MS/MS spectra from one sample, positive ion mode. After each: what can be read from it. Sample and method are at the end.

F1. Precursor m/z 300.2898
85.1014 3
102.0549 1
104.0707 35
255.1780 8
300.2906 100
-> Ion C18H38NO2+, likely [M+H]+ of C18H37NO2; structure open. (p = 0.70). Eluted at 593 s.
Assigned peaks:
  85.1014: C6H13+
  104.0707: C4H10NO2+
  300.2906: precursor

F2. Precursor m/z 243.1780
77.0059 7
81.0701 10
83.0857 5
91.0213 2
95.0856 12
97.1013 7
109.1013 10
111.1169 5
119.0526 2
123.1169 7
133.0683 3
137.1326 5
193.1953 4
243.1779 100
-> Ion C14H27OS+, likely [M+H]+ of C14H26OS; structure open. (p = 0.79). Eluted at 602 s.
Assigned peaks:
  77.0059: C2H5OS+
  81.0701: C6H9+
  83.0857: C6H11+
  91.0213: C3H7OS+
  95.0856: C7H11+
  97.1013: C7H13+
  109.1013: C8H13+
  111.1169: C8H15+
  119.0526: C5H11OS+
  123.1169: C9H15+
  133.0683: C6H13OS+
  137.1326: C10H17+
  193.1953: C14H25+ loss of H2OS
  243.1779: precursor

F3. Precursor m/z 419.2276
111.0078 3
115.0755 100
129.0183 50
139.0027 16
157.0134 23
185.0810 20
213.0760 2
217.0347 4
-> [M+H]+ of C20H34O9; a weak lead is CCCCOC(=O)COC(=O)CC(O)(CC(=O)OCCCC)C(=O)OCCCC or something close to it. Likely class: Carboxylic acids and derivatives. (p = 0.51). Eluted at 602 s.
Assigned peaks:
  115.0755: C6H11O2+
  129.0183: C5H5O4+
  157.0134: C6H5O5+
  185.0810: C9H13O4+
  217.0347: C8H9O7+

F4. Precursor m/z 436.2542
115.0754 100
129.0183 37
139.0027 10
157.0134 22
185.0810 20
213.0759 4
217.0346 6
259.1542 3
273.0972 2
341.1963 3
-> [M+NH4]+ of C20H34O9; a weak lead is CCCCOC(=O)COC(=O)CC(O)(CC(=O)OCCCC)C(=O)OCCCC or something close to it. Likely class: Carboxylic acids and derivatives. (p = 0.52). Eluted at 603 s.
Assigned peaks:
  115.0754: C6H11O2+
  129.0183: C5H5O4+
  157.0134: C6H5O5+
  185.0810: C9H13O4+
  217.0346: C8H9O7+

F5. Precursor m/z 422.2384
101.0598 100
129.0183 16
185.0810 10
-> Ion C19H36NO9+, likely [M+NH4]+ of C19H32O9; structure open. Likely class: Carboxylic acids and derivatives. (p = 0.78). Eluted at 606 s.
Assigned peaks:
  101.0598: C5H9O2+
  129.0183: C5H5O4+
  185.0810: C9H13O4+

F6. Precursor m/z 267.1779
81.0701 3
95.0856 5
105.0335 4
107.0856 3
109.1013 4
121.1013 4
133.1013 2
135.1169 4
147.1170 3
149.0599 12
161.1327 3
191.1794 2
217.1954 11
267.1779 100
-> Ion formula probably C16H27OS+. This scan alone may not settle the call. (p = 0.81). Eluted at 608 s.
Assigned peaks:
  81.0701: C6H9+
  95.0856: C7H11+
  105.0335: C7H5O+
  107.0856: C8H11+
  109.1013: C8H13+
  121.1013: C9H13+
  133.1013: C10H13+
  135.1169: C10H15+
  147.1170: C11H15+
  161.1327: C12H17+
  191.1794: C14H23+ loss of C2H4OS
  217.1954: C16H25+ loss of H2OS
  267.1779: precursor

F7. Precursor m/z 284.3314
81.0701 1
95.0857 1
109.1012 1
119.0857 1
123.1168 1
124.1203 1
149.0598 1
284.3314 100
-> Ion formula probably C19H42N+. Eluted at 615 s.

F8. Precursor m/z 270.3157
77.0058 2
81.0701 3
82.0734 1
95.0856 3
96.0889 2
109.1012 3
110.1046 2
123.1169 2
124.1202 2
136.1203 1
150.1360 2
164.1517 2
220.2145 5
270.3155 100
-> The ion is C18H40N+. This scan alone may not settle the call. Eluted at 621 s.

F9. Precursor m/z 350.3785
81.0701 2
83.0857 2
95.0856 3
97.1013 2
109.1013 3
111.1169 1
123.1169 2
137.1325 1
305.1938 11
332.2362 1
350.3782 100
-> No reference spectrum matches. Formula: undetermined. Low-mass fragments fit 137.1325 C10H17+, 123.1169 C9H15+, 111.1169 C8H15+, 109.1013 C8H13+, 97.1013 C7H13+, 95.0856 C7H11+, 83.0857 C6H11+, 81.0701 C6H9+. Eluted at 621 s.

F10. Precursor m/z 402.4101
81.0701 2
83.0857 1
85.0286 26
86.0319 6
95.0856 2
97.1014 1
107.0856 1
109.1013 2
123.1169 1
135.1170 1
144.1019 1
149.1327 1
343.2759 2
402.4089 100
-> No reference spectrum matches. Formula: undetermined. Low-mass fragments fit 109.1013 C8H13+, 95.0856 C7H11+, 85.0286 C4H5O2+, 81.0701 C6H9+. Eluted at 625 s.

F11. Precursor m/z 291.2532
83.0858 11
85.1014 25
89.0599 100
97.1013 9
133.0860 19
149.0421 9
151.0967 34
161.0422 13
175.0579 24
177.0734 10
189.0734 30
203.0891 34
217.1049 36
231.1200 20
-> [M+H]+ of C16H34O4; a weak lead is 2-[2-(2-decoxyethoxy)ethoxy]ethanol, CCCCCCCCCCOCCOCCOCCO or something close to it. Likely class: Organooxygen compounds. (p = 0.53). Eluted at 626 s.
Assigned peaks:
  83.0858: C6H11+
  85.1014: C6H13+
  97.1013: C7H13+
  151.0967: C6H15O4+
Candidates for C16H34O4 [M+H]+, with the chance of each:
  2-[2-(2-decoxyethoxy)ethoxy]ethanol, CCCCCCCCCCOCCOCCOCCO, p=0.53
  2-[2-[2-(8-methylnonoxy)ethoxy]ethoxy]ethanol, CC(C)CCCCCCCOCCOCCOCCO, p=0.07
  2-[2-[2-(3-methylnonoxy)ethoxy]ethoxy]ethanol, CCCCCCC(C)CCOCCOCCOCCO, p=0.03
  2-[2-[2-(7-methylnonoxy)ethoxy]ethoxy]ethanol, CCC(C)CCCCCCOCCOCCOCCO, p=0.03
  something else, p=0.34

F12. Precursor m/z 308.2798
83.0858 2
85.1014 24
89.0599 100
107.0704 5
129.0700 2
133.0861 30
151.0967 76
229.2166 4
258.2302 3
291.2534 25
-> [M+NH4]+ of C16H34O4; a weak lead is 2-[2-(2-decoxyethoxy)ethoxy]ethanol, CCCCCCCCCCOCCOCCOCCO or something close to it. Likely class: Organooxygen compounds. (p = 0.56). Eluted at 627 s.
Assigned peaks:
  85.1014: C6H13+
  107.0704: C4H11O3+
  151.0967: C6H15O4+
  291.2534: C16H35O4+ loss of NH3
Candidates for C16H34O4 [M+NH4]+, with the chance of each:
  2-[2-(2-decoxyethoxy)ethoxy]ethanol, CCCCCCCCCCOCCOCCOCCO, p=0.56
  2-[2-[2-(8-methylnonoxy)ethoxy]ethoxy]ethanol, CC(C)CCCCCCCOCCOCCOCCO, p=0.11
  something else, p=0.33

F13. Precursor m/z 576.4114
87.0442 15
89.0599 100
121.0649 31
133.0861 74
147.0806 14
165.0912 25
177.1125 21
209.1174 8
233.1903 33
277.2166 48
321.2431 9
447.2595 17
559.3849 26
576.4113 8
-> Tentatively Anapoe-X-114, CC(C)(C)CC(C)(C)c1ccc(OCCOCCOCCOCCOCCOCCOCCOCCO)cc1 (C30H54O9, [M+NH4]+). (p = 0.53). Eluted at 628 s.
Assigned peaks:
  87.0442: C4H7O2+
  89.0599: C4H9O2+
  121.0649: C8H9O+
  133.0861: C6H13O3+
  147.0806: C10H11O+
  165.0912: C10H13O2+
  177.1125: C8H17O4+
  209.1174: C12H17O3+
  233.1903: C16H25O+
  277.2166: C18H29O2+
  447.2595: C22H39O9+
  559.3849: C30H55O9+ loss of NH3
  576.4113: precursor
Candidates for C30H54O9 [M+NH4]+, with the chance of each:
  Anapoe-X-114, CC(C)(C)CC(C)(C)c1ccc(OCCOCCOCCOCCOCCOCCOCCOCCO)cc1, p=0.53
  CCCCCCCCc1ccc(OCCOCCOCCOCCOCCOCCOCCOCCO)cc1, p=0.11
  something else, p=0.36

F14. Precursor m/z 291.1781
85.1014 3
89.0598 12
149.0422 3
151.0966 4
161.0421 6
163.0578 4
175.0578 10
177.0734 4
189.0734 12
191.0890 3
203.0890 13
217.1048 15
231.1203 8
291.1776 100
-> Ion formula probably C18H27OS+. (p = 0.90). Eluted at 629 s.
Assigned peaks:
  85.1014: C6H13+
  149.0422: C9H9S+
  161.0421: C10H9S+
  163.0578: C10H11S+
  175.0578: C11H11S+
  177.0734: C11H13S+
  189.0734: C12H13S+
  191.0890: C12H15S+
  203.0890: C13H15S+ loss of C5H12O
  217.1048: C14H17S+ loss of C4H10O
  231.1203: C15H19S+ loss of C3H8O
  291.1776: precursor

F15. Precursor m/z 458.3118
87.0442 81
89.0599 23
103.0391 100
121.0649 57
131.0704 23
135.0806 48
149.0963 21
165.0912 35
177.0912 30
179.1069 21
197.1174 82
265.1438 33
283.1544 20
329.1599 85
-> Ion C24H44NO7+, likely [M+NH4]+ of C24H40O7; structure open. (p = 0.83). Eluted at 629 s.
Assigned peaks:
  87.0442: C4H7O2+
  103.0391: C4H7O3+
  121.0649: C8H9O+
  131.0704: C6H11O3+
  135.0806: C9H11O+
  149.0963: C10H13O+
  165.0912: C10H13O2+
  177.0912: C11H13O2+
  179.1069: C11H15O2+
  197.1174: C11H17O3+
  283.1544: C15H23O5+
  329.1599: C16H25O7+
Candidates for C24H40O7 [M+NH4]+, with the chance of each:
  CC(C)(C)CC(C)(C)c1ccc(OCCOCCOCCOCCOCC(=O)O)cc1 (in silico), p=0.12
  CCCCCC(C)(C)c1ccc(OCCOCCOCCOCCOCC(=O)O)cc1, p=0.10
  something else, p=0.78

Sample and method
Source given for the study: environmental samples
MS platform: Q Exactive
Study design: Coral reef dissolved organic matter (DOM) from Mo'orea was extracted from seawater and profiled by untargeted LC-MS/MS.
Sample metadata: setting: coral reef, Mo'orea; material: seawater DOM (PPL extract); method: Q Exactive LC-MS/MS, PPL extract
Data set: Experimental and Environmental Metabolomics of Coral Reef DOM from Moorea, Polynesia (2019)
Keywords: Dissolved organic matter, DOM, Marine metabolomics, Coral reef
